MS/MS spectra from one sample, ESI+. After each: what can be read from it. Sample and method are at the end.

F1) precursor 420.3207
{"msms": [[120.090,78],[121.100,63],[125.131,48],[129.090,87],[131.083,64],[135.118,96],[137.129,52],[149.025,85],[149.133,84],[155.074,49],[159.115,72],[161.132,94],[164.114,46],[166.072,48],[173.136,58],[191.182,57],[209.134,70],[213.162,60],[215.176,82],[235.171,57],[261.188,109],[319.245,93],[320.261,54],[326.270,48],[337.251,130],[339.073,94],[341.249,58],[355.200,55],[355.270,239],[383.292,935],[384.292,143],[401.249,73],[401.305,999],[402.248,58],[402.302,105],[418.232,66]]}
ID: By mass alone: 149.133 C11H17+, 135.118 C10H15+. Tentative formulas, best first: C24H42N3O3+ 0.17. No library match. Retention time: 6.5 min.

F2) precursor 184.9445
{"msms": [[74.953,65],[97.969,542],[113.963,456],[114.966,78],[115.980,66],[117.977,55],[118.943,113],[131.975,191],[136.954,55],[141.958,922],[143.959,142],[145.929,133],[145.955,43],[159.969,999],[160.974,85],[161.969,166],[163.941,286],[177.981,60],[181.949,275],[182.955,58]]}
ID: Likely inorganic or metal-containing ion. Confidence 0.80. Retention time: 15.0 min.

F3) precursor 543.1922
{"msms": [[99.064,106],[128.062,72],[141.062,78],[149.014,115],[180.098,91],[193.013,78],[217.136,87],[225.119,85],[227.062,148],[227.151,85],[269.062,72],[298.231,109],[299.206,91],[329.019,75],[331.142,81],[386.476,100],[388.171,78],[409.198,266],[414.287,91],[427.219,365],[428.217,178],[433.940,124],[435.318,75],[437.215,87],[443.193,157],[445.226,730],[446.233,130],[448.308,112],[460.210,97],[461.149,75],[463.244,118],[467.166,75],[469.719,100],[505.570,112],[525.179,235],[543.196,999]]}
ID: Losses from the precursor: H2O to 525.179. Tentative formulas, best first: C31H31N2O5S+ 0.18. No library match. Retention time: 4.6 min.

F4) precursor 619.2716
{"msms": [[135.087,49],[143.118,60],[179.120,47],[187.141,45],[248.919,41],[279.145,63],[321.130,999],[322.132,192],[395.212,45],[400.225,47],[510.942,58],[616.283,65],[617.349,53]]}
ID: Best ion formula, uncertain: C30H44NaO12+. Confidence 0.59. Retention time: 3.0 min.

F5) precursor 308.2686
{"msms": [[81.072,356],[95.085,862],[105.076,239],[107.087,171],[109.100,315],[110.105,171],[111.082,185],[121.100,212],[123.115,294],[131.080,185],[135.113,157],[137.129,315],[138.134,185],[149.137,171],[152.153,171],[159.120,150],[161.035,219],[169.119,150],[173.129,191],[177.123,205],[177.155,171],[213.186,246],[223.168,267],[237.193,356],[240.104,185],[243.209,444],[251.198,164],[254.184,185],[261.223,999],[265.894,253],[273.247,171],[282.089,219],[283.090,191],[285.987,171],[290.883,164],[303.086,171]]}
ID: By mass alone: 111.082 C7H11O+, 107.087 C8H11+. Tentative formulas, best first: C18H34N3O+ 0.15. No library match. Retention time: 7.1 min.

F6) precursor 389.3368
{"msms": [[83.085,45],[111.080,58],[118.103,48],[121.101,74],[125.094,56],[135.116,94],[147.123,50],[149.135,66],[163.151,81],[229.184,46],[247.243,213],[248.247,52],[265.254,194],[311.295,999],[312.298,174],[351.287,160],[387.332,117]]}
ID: Tentative formulas, best first: C21H45N2O4+ 0.09. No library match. Retention time: 10.4 min.

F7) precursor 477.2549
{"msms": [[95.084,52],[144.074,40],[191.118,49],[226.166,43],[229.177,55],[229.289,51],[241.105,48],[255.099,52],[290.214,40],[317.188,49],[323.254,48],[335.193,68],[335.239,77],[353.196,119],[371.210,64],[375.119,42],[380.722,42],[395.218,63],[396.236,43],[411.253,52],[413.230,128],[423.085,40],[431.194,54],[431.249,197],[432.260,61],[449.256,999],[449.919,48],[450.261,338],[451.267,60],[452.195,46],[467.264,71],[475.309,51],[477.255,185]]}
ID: Losses from the precursor: CO to 449.256, CH2O2 to 431.249. No formula scored well. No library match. Retention time: 5.8 min.

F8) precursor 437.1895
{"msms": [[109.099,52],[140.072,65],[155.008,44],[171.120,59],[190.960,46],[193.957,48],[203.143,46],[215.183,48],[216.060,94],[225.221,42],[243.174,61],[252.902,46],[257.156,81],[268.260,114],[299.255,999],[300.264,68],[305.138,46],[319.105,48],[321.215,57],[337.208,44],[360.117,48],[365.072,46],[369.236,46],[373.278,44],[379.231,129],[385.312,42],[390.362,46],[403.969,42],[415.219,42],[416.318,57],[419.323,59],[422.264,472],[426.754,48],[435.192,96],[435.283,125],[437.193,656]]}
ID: Best ion formula, uncertain: C24H30NaO6+. Another ion of the same compound would help confirm this. Much of the strong signal is not assigned to this ion. Retention time: 7.0 min.

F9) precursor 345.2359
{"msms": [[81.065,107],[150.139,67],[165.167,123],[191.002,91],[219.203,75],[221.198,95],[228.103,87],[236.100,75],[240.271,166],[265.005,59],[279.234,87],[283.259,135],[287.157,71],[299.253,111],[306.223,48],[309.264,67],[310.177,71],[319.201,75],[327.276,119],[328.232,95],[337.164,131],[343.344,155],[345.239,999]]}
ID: The ion is C20H34NaO3+. Another ion of the same compound would help confirm this. Retention time: 8.7 min.

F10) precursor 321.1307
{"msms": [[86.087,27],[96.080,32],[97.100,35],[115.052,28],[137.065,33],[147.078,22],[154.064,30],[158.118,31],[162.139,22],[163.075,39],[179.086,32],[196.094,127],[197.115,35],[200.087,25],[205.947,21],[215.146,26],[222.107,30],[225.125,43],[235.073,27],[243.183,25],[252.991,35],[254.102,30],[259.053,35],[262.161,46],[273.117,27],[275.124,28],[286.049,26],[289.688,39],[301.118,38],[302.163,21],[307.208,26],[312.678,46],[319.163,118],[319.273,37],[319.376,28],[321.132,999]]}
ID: Losses from the precursor: CH2O2 to 275.124. The ion is C15H22NaO6+. Another ion of the same compound would help confirm this. Retention time: 3.0 min.

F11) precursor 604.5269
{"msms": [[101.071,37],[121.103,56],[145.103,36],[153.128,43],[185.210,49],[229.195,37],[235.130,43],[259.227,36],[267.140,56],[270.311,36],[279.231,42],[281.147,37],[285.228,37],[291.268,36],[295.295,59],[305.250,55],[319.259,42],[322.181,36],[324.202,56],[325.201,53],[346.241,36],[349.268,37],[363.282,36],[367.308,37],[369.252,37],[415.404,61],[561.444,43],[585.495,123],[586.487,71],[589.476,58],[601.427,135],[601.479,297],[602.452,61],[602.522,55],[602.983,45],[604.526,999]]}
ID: The ion is C36H71NNaO4+. Another ion of the same compound would help confirm this. Retention time: 12.3 min.

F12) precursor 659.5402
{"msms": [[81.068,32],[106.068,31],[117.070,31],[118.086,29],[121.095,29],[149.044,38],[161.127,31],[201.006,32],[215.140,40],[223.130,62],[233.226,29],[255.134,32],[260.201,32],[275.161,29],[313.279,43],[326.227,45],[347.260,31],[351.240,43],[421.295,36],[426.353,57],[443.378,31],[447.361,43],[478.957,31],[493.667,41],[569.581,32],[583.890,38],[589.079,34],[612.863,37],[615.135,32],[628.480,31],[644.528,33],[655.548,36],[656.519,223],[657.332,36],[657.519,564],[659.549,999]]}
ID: By mass alone: 118.086 C5H12NO2+, 117.070 C9H9+. No formula scored well. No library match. Retention time: 13.2 min.

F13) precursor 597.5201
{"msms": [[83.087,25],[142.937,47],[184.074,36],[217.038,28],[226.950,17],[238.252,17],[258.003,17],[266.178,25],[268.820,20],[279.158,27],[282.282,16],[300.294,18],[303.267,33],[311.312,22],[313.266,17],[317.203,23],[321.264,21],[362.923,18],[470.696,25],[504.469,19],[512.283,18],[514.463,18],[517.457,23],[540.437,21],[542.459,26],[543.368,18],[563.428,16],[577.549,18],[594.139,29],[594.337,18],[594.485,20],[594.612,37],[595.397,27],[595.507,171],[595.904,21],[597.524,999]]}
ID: By mass alone: 83.087 C6H11+. Tentative formulas, best first: C35H69N2O5+ 0.09. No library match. Retention time: 13.5 min.

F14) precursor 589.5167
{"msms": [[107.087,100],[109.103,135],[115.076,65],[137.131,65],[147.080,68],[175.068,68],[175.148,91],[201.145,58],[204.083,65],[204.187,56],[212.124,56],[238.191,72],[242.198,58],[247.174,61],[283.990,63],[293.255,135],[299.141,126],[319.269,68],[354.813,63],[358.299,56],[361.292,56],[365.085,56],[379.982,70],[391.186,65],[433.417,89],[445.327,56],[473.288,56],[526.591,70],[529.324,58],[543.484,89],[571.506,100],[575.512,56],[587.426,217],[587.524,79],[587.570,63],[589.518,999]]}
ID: Losses from the precursor: H2O to 571.506. By mass alone: 109.103 C8H13+, 107.087 C8H11+. No formula scored well. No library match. Retention time: 11.0 min.

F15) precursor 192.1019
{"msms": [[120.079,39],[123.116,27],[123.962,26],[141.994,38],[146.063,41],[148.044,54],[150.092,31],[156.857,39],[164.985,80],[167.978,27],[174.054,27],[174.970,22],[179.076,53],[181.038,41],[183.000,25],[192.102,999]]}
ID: Losses from the precursor: C2H2O to 150.092. Best ion formula, uncertain: C11H14NO2+. A better scan would help confirm this. Retention time: 2.4 min.

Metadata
Organism or sample type: Mus musculus
Mass spectrometer: maXis
Preparation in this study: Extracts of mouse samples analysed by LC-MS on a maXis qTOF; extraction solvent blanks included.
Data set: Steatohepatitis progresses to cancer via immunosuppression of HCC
Tags: HCC, NAFLD, NASH
